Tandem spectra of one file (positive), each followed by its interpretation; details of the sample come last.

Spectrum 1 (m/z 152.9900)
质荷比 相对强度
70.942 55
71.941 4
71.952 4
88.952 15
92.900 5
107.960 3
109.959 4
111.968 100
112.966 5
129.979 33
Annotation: Reads as inorganic or metal-containing ion. Estimated probability 0.80. RT = 7 s

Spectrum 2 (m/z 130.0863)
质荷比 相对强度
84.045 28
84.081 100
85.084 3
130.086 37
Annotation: [M+H]+ of C6H11NO2; best candidate, uncertain: Pipecolic acid, O=C(O)C1CCCCN1. Class: Carboxylic acids and derivatives. Estimated probability 0.70. RT = 13 s.
Candidates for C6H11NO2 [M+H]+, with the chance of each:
- Pipecolic acid, O=C(O)C1CCCCN1: 0.70
- something else: 0.30

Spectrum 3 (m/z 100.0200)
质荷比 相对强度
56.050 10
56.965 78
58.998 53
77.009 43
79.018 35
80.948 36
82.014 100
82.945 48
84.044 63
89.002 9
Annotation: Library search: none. No confident formula. RT = 14 s

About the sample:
Sample origin: Mus musculus
MS platform: Q Exactive
Extract: methanol-water (4:1)
Strain: C57BL/6N
Treatment: control (no sleep deprivation)
Health: healthy
Method: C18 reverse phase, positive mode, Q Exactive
Material: serum
Project: ONR Primary - plasma
